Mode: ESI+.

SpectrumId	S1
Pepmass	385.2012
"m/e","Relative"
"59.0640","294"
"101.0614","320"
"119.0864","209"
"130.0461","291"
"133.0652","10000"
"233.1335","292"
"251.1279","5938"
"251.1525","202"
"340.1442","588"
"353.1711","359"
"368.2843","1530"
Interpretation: Ion C23H29O5+, likely [M+H]+ of C23H28O5; structure open. Eluted at 1.0 min.
Assigned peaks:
251.1279 = C14H19O4+
133.0652 = C9H9O+

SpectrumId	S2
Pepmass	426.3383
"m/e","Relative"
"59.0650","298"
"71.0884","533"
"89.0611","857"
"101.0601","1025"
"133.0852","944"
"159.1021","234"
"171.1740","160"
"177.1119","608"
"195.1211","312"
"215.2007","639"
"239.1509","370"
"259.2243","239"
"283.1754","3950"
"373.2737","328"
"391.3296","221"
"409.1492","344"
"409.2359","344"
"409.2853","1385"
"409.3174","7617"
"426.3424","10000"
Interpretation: Tentative composition C21H48NO7+. This scan alone may not settle the call. Eluted at 0.9 min.
Structure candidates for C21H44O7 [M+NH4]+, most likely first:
33% CCCCCCCCCOCCOCCOCCOCCOCCOCCO
67% not listed
Assigned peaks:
426.3424 = C21H48NO7+ (precursor)
409.3174 = C21H45O7+
283.1754 = C12H27O7+
239.1509 = C10H23O6+
215.2007 = C13H27O2+
177.1119 = C8H17O4+
133.0852 = C6H13O3+
101.0601 = C5H9O2+
89.0611 = C4H9O2+

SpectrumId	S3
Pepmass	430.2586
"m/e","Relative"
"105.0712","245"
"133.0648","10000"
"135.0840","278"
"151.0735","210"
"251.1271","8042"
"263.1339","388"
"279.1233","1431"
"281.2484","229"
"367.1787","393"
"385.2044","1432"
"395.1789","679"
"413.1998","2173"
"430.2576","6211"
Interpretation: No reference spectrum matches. Formula candidates: C25H36NO5+ 0.56. Assuming C25H36NO5+: peaks explained: 385.2044 C23H29O5+, 279.1233 C15H19O5+, 251.1271 C14H19O4+, 133.0648 C9H9O+. Neutral losses: C2H7N to 385.2044. Eluted at 1.0 min.

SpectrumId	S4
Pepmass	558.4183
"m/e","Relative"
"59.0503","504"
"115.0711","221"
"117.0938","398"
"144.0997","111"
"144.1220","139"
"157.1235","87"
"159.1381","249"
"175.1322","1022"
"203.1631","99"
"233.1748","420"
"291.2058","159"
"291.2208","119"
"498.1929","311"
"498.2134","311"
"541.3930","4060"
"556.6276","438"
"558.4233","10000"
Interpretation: Likely PPG (9), CC(O)COC(C)COC(C)COC(C)COC(C)COC(C)COC(C)COC(C)COC(C)CO or a close isomer (C27H56O10, [M+NH4]+). Eluted at 0.6 min.
Structure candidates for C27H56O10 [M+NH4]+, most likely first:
43% PPG (9), CC(O)COC(C)COC(C)COC(C)COC(C)COC(C)COC(C)COC(C)COC(C)CO
57% not listed
Assigned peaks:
558.4233 = C27H60NO10+ (precursor)
541.3930 = C27H57O10+
233.1748 = C12H25O4+
175.1322 = C9H19O3+
159.1381 = C9H19O2+
59.0503 = C3H7O+

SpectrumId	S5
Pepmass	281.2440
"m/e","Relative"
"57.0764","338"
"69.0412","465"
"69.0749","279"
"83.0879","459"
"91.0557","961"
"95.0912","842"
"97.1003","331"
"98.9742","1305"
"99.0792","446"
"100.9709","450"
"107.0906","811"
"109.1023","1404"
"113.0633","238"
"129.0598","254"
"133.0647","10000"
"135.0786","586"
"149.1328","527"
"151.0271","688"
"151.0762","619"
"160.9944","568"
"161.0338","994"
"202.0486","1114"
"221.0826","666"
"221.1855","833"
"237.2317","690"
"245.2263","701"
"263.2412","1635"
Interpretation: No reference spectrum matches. Formula: undetermined. Eluted at 1.0 min.

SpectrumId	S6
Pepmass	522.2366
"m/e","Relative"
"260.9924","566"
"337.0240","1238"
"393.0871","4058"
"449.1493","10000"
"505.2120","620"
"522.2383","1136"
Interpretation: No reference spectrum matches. Formula: undetermined. Eluted at 0.9 min.

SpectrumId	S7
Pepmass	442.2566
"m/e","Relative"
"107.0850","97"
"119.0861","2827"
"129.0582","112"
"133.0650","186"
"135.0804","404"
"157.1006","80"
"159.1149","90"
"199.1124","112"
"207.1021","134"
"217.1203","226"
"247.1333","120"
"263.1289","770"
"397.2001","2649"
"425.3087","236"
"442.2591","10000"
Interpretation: Tentative composition C26H36NO5+. Eluted at 1.0 min.
Assigned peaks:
442.2591 = C26H36NO5+ (precursor)
397.2001 = C24H29O5+
263.1289 = C15H19O4+
247.1333 = C15H19O3+
207.1021 = C12H15O3+
135.0804 = C9H11O+
133.0650 = C9H9O+
119.0861 = C9H11+

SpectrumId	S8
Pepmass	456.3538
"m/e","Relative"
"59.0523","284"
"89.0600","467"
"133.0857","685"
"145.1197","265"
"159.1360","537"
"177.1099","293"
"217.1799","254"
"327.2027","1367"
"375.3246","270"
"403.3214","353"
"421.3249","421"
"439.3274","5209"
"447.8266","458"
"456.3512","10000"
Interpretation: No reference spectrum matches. Formula: undetermined. Neutral losses: NH3 to 439.3274. Low-mass fragments fit 89.0600 C4H9O2+. Eluted at 0.7 min.

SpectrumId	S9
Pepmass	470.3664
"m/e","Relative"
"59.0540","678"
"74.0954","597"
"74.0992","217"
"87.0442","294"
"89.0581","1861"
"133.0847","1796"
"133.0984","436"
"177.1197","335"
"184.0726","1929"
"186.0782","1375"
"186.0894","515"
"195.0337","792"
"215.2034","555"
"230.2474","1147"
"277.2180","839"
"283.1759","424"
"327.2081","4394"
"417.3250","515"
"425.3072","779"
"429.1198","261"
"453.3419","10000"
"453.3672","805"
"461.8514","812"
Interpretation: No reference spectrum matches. Formula: undetermined. Neutral losses: NH3 to 453.3419. Low-mass fragments fit 74.0954 C4H12N+. Eluted at 1.0 min.

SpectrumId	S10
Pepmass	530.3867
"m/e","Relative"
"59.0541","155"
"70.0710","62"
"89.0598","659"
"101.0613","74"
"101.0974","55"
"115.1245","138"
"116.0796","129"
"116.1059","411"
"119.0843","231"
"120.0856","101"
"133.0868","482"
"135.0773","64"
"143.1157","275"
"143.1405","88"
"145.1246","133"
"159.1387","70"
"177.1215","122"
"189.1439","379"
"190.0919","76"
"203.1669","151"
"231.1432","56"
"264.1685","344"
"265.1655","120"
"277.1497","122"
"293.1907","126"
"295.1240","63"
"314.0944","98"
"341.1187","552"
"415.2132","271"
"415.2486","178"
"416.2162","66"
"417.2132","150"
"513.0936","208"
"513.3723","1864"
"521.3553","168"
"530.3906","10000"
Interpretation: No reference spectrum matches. Formula: undetermined. Low-mass fragments fit 133.0868 C6H13O3+, 89.0598 C4H9O2+. Eluted at 0.6 min.

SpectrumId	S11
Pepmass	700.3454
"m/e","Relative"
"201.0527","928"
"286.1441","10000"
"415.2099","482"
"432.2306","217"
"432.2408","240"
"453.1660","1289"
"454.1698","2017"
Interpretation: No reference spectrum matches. Formula candidates: C34H55NO12P+ 0.32. Eluted at 0.7 min.

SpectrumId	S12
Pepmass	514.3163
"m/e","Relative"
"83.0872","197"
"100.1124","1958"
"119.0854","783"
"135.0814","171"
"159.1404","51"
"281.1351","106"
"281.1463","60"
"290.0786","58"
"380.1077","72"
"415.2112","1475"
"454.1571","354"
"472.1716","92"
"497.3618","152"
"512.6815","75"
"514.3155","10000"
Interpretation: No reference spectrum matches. Formula candidates: C30H44NO6+ 0.37. Low-mass fragments fit 135.0814 C9H11O+, 119.0854 C9H11+, 100.1124 C6H14N+. Eluted at 0.8 min.

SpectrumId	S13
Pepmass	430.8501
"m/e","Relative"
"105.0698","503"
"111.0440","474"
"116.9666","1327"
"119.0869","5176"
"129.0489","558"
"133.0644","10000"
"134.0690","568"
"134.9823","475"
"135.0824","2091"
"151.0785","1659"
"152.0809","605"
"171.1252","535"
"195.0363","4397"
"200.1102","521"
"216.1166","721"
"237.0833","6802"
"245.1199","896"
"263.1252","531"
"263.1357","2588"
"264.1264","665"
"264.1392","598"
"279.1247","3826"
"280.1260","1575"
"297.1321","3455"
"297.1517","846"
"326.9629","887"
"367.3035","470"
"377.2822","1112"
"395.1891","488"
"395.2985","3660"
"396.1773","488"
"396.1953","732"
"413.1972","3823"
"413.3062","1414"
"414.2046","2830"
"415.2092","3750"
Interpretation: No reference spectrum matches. Formula: undetermined. Low-mass fragments fit 119.0869 C9H11+, 105.0698 C8H9+. Eluted at 0.7 min.

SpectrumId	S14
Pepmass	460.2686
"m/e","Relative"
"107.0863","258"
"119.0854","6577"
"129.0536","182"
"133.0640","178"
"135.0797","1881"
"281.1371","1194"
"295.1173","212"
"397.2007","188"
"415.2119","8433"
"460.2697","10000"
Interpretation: Tentative composition C26H38NO6+. Eluted at 0.6 min.
Assigned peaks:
460.2697 = C26H38NO6+ (precursor)
415.2119 = C24H31O6+
281.1371 = C15H21O5+
135.0797 = C9H11O+
119.0854 = C9H11+

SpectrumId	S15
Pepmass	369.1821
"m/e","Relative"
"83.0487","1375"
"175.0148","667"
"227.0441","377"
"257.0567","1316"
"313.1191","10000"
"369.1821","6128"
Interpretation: Tentative composition C21H25N2O4+. Eluted at 0.9 min.
Assigned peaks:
369.1821 = C21H25N2O4+ (precursor)
313.1191 = C17H17N2O4+
257.0567 = C13H9N2O4+
83.0487 = C5H7O+

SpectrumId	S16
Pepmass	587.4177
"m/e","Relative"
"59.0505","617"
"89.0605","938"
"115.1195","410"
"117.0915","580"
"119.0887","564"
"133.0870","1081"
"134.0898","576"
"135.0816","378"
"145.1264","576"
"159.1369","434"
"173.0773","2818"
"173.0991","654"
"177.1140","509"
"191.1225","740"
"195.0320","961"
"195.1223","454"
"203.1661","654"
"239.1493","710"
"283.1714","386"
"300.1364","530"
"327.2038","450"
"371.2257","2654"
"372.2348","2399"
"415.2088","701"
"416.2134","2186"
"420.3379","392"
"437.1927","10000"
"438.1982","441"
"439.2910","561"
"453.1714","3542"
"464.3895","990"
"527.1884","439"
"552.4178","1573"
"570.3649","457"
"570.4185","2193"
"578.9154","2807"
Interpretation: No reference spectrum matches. Formula: undetermined. Low-mass fragments fit 89.0605 C4H9O2+, 59.0505 C3H7O+. Eluted at 0.8 min.

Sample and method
Sample origin: Homo sapiens
This injection: method: positive mode; time: 3 months; clinical group: no significant arthralgia, stayed on therapy; material: serum; treatment: aromatase inhibitor therapy
Dataset: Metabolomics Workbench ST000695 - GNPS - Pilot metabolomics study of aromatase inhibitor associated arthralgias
Tags: Metabolomics Workbench, ST000695, MS analysis
